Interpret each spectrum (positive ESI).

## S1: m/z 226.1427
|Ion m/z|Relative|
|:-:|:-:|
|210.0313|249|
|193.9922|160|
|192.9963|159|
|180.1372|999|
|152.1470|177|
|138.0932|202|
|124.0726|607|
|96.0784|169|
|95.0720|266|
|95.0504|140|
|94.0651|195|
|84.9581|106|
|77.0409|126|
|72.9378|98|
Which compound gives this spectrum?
Neutral losses: CH2O2 to 180.1372. By mass alone: 94.0651 C6H8N+. No formula scored well. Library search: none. RT = 17.0 min

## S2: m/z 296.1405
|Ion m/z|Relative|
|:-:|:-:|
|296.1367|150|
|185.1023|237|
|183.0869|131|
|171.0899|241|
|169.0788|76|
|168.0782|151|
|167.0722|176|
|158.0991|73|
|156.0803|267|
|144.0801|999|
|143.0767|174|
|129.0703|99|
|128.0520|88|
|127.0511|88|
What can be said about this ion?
By mass alone: 156.0803 C11H10N+, 129.0703 C10H9+. Candidate ion formulas, none certain: C15H23NO3P+, score 0.08. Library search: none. RT = 17.0 min

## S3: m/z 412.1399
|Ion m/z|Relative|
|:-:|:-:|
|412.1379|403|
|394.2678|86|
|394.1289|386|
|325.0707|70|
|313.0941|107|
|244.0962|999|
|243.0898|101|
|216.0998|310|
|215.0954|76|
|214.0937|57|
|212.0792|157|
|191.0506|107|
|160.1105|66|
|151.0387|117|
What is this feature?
Neutral losses: H2O to 394.1289. Candidate ion formulas, none certain: C22H22NO7+, score 0.84. If right, neutral C22H21NO7, [M+H]+. Under C22H22NO7+: assigned ions: 394.1289 C22H20NO6+, 325.0707 C18H13O6+, 244.0962 C14H14NO3+, 151.0387 C8H7O3+. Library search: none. RT = 17.0 min

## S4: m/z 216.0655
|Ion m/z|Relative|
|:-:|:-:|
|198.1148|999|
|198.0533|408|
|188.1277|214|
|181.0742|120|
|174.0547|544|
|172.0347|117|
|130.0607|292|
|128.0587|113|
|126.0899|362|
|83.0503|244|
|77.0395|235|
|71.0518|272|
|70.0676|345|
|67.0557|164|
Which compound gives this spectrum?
Best ion formula, uncertain: C12H10NO3+. Some main peaks are unassigned, so the spectrum may be mixed. RT = 17.0 min

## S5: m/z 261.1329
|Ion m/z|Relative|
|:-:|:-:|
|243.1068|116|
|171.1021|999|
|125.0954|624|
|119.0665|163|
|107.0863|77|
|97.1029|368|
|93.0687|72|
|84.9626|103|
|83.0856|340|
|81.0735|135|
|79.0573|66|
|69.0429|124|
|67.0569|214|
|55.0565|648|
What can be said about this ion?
By mass alone: 107.0863 C8H11+, 83.0856 C6H11+. No formula scored well. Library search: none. RT = 17.1 min

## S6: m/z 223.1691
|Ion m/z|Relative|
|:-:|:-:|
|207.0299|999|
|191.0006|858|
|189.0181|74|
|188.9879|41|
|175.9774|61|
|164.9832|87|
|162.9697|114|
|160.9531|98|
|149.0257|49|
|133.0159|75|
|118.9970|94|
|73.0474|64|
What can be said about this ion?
Best ion formula, uncertain: C14H23O2+. This spectrum alone may not be enough to confirm it. Some main peaks are unassigned, so the spectrum may be mixed. RT = 17.1 min

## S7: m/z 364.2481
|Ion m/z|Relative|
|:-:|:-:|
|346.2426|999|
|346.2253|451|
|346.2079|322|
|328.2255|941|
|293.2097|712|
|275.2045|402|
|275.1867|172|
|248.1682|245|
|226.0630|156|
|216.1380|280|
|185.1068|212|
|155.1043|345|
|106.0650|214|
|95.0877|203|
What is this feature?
Neutral losses: 2 H2O to 328.2255. By mass alone: 106.0650 C7H8N+. No formula scored well. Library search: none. RT = 17.1 min

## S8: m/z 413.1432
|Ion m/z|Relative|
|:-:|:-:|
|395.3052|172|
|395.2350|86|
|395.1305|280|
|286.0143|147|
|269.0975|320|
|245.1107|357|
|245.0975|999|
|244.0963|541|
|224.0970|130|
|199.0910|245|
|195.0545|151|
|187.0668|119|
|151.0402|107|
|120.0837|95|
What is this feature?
Candidate ion formulas, none certain: C20H24ClF2N2O3+, score 0.54; C19H24F2N2O4P+, score 0.45. If right, neutral C20H23ClF2N2O3, [M+H]+. Under C20H24ClF2N2O3+: fragments: 395.1305 C20H22ClF2N2O2+, 244.0963 C14H14NO3+, 151.0402 C8H7O3+. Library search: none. RT = 17.0 min

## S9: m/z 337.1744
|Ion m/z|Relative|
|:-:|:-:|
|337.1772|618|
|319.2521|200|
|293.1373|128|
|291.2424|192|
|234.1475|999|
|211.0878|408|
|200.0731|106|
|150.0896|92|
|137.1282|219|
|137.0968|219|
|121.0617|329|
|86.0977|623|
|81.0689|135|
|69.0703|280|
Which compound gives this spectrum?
By mass alone: 137.0968 C9H13O+, 69.0703 C5H9+. No formula scored well. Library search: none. RT = 17.1 min

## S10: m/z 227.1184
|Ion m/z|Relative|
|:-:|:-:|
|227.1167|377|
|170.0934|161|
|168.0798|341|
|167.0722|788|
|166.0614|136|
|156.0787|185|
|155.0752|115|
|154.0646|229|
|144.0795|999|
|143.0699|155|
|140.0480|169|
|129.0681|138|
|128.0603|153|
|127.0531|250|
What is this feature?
Best ion formula, uncertain: C14H15N2O+. This ion alone may not settle the call. RT = 16.9 min

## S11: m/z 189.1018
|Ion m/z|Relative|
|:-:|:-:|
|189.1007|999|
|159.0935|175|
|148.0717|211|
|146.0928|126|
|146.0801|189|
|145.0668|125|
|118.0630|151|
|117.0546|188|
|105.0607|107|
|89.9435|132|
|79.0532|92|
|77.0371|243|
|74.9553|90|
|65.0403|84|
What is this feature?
Best ion formula, uncertain: C11H13N2O+. Some main peaks are unassigned, so the spectrum may be mixed. RT = 17.0 min

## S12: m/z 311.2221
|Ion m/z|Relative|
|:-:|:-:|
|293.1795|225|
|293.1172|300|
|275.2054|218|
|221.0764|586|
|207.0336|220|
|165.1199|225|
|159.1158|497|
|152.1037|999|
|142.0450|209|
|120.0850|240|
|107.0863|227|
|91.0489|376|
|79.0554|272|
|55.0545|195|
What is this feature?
Best ion formula, uncertain: C18H31O4+. Some main peaks are unassigned, so the spectrum may be mixed. RT = 16.9 min

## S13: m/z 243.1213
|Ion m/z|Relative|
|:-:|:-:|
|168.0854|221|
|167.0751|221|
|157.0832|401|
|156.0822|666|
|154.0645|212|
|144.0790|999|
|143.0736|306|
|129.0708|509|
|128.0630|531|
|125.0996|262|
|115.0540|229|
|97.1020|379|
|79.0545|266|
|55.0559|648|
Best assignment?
By mass alone: 129.0708 C10H9+, 115.0540 C9H7+, 97.1020 C7H13+, 79.0545 C6H7+. No formula scored well. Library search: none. RT = 17.1 min

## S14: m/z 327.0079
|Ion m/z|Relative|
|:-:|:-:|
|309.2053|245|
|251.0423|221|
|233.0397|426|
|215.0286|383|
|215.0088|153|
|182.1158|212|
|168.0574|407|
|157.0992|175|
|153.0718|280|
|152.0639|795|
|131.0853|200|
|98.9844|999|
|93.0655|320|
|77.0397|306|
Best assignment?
By mass alone: 77.0397 C6H5+. No formula scored well. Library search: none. RT = 17.0 min

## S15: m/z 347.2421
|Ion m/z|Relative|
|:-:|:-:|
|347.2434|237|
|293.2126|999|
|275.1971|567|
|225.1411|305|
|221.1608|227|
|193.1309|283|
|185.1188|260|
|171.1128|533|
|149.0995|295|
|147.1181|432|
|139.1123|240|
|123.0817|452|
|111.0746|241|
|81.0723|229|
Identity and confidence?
Best ion formula, uncertain: C18H35O6+. Some main peaks are unassigned, so the spectrum may be mixed. RT = 17.1 min

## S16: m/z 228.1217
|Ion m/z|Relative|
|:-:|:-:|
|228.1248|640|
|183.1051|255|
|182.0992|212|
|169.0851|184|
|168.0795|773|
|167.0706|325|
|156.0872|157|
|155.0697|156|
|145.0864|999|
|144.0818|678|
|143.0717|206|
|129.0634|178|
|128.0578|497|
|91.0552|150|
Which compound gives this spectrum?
No formula scored well. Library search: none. RT = 16.9 min

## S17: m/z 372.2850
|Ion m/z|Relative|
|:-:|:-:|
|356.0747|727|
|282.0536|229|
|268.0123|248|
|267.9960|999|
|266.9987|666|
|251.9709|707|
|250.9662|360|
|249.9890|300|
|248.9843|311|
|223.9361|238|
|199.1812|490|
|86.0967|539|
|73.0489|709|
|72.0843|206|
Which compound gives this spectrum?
Best ion formula, uncertain: C19H38N3O4+. Some main peaks are unassigned, so the spectrum may be mixed. RT = 16.9 min

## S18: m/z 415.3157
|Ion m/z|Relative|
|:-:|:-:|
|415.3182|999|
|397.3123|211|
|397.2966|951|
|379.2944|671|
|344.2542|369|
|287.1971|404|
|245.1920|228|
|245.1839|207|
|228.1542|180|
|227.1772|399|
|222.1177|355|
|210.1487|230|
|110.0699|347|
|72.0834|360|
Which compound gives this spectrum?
Neutral losses: 2 H2O to 379.2944. No formula scored well. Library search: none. RT = 16.9 min

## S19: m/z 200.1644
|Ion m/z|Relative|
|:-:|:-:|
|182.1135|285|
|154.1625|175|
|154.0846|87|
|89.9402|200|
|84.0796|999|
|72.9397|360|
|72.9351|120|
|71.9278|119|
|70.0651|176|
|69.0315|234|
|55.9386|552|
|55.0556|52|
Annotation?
Ion C11H22NO2+, likely [M+H]+ of C11H21NO2; structure open. RT = 17.0 min

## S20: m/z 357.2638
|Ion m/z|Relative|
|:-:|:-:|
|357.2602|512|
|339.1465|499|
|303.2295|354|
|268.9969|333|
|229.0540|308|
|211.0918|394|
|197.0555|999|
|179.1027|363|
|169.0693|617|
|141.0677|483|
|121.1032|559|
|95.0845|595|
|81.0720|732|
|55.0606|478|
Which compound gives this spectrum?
Best ion formula, uncertain: C20H37O5+. Some main peaks are unassigned, so the spectrum may be mixed. RT = 16.9 min

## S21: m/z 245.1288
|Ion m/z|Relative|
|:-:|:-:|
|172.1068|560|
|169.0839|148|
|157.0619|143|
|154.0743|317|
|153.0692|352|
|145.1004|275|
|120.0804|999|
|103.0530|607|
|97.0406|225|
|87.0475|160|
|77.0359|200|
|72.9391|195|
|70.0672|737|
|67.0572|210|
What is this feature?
By mass alone: 120.0804 C8H10N+, 97.0406 C4H5N2O+. Commonly read as 120.0804 (phenylalanine immonium), though other structures fit. No formula scored well. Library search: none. RT = 17.0 min

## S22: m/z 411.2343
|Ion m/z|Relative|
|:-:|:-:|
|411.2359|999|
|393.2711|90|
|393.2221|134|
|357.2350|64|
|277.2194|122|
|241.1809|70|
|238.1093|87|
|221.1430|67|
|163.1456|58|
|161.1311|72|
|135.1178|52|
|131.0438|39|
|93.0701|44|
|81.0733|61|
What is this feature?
Neutral losses: H2O to 393.2221. By mass alone: 135.1178 C10H15+, 93.0701 C7H9+. No formula scored well. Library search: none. RT = 17.0 min

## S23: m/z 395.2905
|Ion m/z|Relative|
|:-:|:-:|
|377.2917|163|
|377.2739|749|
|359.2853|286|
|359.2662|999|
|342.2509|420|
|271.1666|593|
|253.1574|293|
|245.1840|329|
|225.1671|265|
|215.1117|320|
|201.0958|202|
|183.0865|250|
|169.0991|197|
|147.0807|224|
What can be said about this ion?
Best ion formula, uncertain: C22H39N2O4+. This spectrum alone may not be enough to confirm it. RT = 17.0 min

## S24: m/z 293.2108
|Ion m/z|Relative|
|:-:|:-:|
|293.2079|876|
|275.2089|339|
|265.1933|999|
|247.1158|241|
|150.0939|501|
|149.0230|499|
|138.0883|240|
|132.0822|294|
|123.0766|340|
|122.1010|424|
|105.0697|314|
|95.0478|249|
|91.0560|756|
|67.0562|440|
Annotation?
By mass alone: 105.0697 C8H9+. No formula scored well. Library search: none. RT = 16.9 min

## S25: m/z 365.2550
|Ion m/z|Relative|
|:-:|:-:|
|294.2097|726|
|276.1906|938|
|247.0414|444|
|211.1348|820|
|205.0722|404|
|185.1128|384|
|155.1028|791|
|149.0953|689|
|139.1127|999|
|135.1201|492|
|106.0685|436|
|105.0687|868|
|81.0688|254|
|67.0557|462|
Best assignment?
By mass alone: 139.1127 C9H15O+. No formula scored well. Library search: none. RT = 17.0 min

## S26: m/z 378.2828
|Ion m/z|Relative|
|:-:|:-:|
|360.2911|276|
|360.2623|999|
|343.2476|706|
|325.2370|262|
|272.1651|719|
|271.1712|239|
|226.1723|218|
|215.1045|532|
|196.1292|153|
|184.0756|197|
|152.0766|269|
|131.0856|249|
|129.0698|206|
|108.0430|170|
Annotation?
Best ion formula, uncertain: C22H37N2O3+. The selected precursor is its M+1 isotope peak. RT = 17.1 min

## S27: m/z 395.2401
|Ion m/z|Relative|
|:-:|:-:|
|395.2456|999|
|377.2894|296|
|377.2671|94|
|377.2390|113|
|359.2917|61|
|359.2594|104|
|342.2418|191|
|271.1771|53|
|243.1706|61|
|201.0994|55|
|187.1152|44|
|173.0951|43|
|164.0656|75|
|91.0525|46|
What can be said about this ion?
No formula scored well. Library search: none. RT = 17.1 min

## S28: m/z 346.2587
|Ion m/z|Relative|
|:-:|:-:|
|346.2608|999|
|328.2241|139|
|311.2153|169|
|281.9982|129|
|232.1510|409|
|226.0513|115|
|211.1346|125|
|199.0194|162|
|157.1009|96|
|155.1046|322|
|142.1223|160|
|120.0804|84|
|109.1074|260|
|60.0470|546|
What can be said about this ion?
By mass alone: 120.0804 C8H10N+. Commonly read as 120.0804 (phenylalanine immonium), though other structures fit. No formula scored well. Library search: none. RT = 17.1 min

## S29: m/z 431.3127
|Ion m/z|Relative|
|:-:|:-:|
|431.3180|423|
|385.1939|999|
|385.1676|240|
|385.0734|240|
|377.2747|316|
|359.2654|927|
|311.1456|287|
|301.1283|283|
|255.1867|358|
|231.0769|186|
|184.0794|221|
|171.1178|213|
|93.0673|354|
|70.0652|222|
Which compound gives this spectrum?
By mass alone: 171.1178 C13H15+, 70.0652 C4H8N+. Commonly read as 70.0652 (proline immonium), though other structures fit. No formula scored well. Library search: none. RT = 16.9 min

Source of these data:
Source given for the study: vinegar
MS platform: Agilent 5977B,  TripleTOF5600
This injection: material: commercial vinegar
Dataset: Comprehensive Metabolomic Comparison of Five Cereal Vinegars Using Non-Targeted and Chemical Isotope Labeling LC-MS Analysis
Keywords: GC-MS, LC-MS
Repository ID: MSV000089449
